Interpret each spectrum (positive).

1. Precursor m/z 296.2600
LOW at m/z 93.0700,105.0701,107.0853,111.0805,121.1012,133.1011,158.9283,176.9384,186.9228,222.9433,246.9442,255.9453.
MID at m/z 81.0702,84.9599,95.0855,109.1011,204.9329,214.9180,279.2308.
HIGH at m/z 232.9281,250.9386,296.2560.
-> Reads as inorganic or metal-containing ion. Observed at 531 s.

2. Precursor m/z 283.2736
LOW at m/z 95.0854,109.1011,127.1118,186.0065,201.0341,211.0547,214.2168 [C13H28NO+ (loss of C4H7N)],223.0440,229.0649,257.0604.
MID at m/z 195.0129,241.2354,255.2510.
HIGH at m/z 240.2321 [C15H30NO+ (loss of C2H5N)],254.2477 [C16H32NO+ (loss of CH3N)],283.2742 [C17H35N2O+ precursor].
-> Ion formula probably C17H35N2O+. This ion alone may not settle the call. Observed at 531 s.

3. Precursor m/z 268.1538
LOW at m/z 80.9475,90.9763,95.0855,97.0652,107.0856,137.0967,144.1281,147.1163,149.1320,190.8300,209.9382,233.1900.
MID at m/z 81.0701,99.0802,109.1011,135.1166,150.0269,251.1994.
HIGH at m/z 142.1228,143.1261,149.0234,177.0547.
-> Ion formula probably C14H22NO4+. Much of the strong signal is not assigned to this ion. Observed at 532 s.

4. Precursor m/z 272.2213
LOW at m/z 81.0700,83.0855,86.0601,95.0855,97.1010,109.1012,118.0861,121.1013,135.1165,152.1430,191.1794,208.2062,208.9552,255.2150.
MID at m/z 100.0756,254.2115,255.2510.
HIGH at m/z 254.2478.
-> Composition C15H30NO3+; not identified further. Much of the strong signal is not assigned to this ion. Observed at 532 s.

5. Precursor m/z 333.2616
MID at m/z 79.0544 [C6H7+],85.0649 [C5H9O+],85.1012 [C6H13+],93.0700 [C7H9+],107.0856 [C8H11+],113.0962 [C7H13O+],121.1012 [C9H13+],123.1168 [C9H15+],127.1118 [C8H15O+],133.1011 [C10H13+],135.1167 [C10H15+],139.1120 [C9H15O+],147.1166 [C11H15+],149.1328 [C11H17+],165.1273 [C11H17O+],187.1326 [C10H19O3+],261.2209 [C18H29O+ (loss of H8O4)],280.2350.
HIGH at m/z 81.0700 [C6H9+],95.0855 [C7H11+],109.1011 [C8H13+],279.2314 [C18H31O2+ (loss of 3 H2O)].
-> Likely formula C18H36O5 ([M+H]+, ion C18H37O5+). Likely class: Fatty Acyls. Observed at 535 s.
Structure candidates for C18H36O5 [M+H]+, most likely first: 9,11,12-trihydroxyoctadecanoic acid, CCCCCCC(O)C(O)CC(O)CCCCCCCC(=O)O: 9%; 10,11,12-trihydroxyoctadecanoic acid, CCCCCCC(O)C(O)C(O)CCCCCCCCC(=O)O: 6%; 9,10,12-trihydroxyoctadecanoic acid, CCCCCCC(O)CC(O)C(O)CCCCCCCC(=O)O: 5%; other: 80%

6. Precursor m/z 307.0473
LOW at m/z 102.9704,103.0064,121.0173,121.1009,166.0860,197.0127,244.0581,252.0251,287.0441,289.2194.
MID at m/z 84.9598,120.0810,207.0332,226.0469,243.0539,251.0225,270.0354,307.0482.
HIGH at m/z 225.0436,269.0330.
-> Reads as metal adduct ion. Observed at 535 s.

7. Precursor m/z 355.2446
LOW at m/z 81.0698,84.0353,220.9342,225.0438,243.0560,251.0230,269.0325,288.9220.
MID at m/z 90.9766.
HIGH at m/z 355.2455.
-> Composition C18H36NaO5+; not identified further. This ion alone may not settle the call. Observed at 536 s.

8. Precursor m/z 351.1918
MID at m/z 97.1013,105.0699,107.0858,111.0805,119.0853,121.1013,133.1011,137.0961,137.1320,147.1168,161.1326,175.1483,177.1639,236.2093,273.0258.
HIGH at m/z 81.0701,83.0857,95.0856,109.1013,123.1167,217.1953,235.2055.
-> Ranked ion formulas (unconfirmed): C18H27N2O5+, score 0.78; C21H28NaO3+, score 0.20. The first would be C18H26N2O5 as [M+H]+. If C18H27N2O5+: main product ions: 235.2055 C16H27O+, 217.1953 C16H25+, 177.1639 C13H21+, 175.1483 C13H19+, 161.1326 C12H17+, 147.1168 C11H15+, 137.1320 C10H17+, 137.0961 C9H13O+, 133.1011 C10H13+, 123.1167 C9H15+, 121.1013 C9H13+, 119.0853 C9H11+, 111.0805 C7H11O+, 109.1013 C8H13+, 107.0858 C8H11+, 105.0699 C8H9+, 97.1013 C7H13+, 95.0856 C7H11+, 83.0857 C6H11+, 81.0701 C6H9+. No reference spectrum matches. Observed at 536 s.

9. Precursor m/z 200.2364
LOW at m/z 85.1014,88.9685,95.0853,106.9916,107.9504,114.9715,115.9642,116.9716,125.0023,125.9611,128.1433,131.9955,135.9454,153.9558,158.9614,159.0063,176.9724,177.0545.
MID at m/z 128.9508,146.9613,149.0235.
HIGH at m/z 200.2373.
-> Ion formula probably C13H30N+. The call may need more than this one scan. Observed at 536 s.

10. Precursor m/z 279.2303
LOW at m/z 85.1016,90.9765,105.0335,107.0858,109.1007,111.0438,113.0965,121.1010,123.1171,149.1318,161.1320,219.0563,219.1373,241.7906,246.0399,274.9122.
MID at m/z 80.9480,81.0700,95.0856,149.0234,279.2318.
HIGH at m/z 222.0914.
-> Ion formula probably C18H31O2+. Much of the strong signal is not assigned to this ion. Observed at 536 s.

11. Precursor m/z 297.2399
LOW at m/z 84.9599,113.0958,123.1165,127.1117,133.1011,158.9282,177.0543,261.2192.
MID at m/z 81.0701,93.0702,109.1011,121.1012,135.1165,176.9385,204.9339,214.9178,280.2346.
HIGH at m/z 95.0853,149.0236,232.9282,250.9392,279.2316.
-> Ion formula probably C18H33O3+. A better scan would help confirm this. Observed at 536 s.

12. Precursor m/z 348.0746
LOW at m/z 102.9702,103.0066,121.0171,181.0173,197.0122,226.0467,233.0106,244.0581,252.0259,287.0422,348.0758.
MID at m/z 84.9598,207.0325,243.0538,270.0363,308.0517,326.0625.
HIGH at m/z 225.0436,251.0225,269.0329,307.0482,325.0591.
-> Reads as metal adduct ion. Observed at 537 s.

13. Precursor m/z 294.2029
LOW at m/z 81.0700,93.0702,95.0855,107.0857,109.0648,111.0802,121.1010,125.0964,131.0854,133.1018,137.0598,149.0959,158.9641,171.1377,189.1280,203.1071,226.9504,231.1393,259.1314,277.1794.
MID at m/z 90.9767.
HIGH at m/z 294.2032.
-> Composition C15H29NNaO3+; not identified further. This ion alone may not settle the call. Observed at 538 s.

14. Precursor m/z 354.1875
LOW at m/z 81.0701 [C6H9+],90.9767,95.0857 [C7H11+],96.8845,98.8532,107.0853 [C8H11+],109.1007 [C8H13+],117.0692 [C9H9+],121.1010 [C9H13+],148.8811,178.0477 [C7H9NNaO3+],231.1211 [C9H20NaO5+],231.1435,238.1053 [C10H17NNaO4+],253.0693 [C10H14NaO6+],268.1217,298.1246 [C12H21NNaO6+ (loss of C4H8)],308.9000,351.7195.
MID at m/z 267.1195 [C12H20NaO5+ (loss of C4H9NO)],313.1790.
HIGH at m/z 354.1892 [C16H29NNaO6+ precursor].
-> Likely formula C16H29NO6 ([M+Na]+, ion C16H29NNaO6+). A better scan would help confirm this. Observed at 540 s.

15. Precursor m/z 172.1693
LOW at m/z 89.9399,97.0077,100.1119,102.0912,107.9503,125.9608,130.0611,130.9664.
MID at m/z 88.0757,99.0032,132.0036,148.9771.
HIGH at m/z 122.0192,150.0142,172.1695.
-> Likely formula C10H21NO ([M+H]+, ion C10H22NO+). Much of the strong signal is not assigned to this ion. Observed at 541 s.

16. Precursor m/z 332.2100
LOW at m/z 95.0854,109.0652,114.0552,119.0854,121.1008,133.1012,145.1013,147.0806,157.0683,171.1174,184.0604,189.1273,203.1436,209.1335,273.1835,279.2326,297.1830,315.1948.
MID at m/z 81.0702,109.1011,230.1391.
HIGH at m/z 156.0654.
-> By mass alone: 133.1012 C10H13+, 121.1008 C9H13+, 119.0854 C9H11+, 114.0552 C5H8NO2+, 109.1011 C8H13+, 95.0854 C7H11+, 81.0702 C6H9+. Formula: undetermined. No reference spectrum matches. Observed at 541 s.

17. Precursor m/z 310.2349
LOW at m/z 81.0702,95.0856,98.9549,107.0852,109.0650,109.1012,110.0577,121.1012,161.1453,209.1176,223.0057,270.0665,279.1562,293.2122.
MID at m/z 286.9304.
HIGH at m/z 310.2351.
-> Ion formula probably C16H33NNaO3+. A better scan would help confirm this. Observed at 541 s.

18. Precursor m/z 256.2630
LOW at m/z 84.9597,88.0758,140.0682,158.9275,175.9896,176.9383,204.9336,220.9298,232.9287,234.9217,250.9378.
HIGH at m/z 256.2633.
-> [M+H]+ of C16H33NO; a weak lead is Palmitamide, CCCCCCCCCCCCCCCC(N)=O or something close to it. Observed at 542 s.

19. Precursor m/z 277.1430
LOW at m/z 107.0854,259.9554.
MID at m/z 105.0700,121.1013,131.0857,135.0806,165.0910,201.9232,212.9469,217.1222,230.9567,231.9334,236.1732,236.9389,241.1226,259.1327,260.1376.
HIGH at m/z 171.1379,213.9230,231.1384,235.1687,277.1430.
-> Ion formula probably C16H21O4+. A better scan would help confirm this. Observed at 542 s.

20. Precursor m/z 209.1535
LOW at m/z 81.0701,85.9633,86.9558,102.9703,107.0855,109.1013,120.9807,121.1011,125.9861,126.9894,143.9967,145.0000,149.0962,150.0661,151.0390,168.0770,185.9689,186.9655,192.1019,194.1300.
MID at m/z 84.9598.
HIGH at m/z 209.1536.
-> Composition C13H21O2+; not identified further. A better scan would help confirm this. Observed at 543 s.

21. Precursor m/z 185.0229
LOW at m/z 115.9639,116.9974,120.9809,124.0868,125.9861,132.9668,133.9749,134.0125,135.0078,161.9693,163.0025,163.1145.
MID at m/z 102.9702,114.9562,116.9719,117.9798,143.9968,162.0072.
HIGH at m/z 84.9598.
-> Reads as inorganic or metal-containing ion. Observed at 543 s.

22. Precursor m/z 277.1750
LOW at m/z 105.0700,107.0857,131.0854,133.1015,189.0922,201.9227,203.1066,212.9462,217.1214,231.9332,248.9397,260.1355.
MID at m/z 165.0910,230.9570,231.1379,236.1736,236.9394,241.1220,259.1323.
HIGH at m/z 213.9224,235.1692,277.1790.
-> By mass alone: 133.1015 C10H13+, 131.0854 C10H11+, 107.0857 C8H11+, 105.0700 C8H9+. Formula: undetermined. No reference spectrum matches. Observed at 544 s.

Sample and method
Source given for the study: environmental samples
Mass spectrometer: Q Exactive
Preparation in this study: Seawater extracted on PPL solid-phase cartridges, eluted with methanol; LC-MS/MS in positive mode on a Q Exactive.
Method: positive mode
Extract: PPL solid-phase extraction
Material: seawater dissolved organic matter
Study: Marine DOM Hawaii K-Bay Survey
Keywords: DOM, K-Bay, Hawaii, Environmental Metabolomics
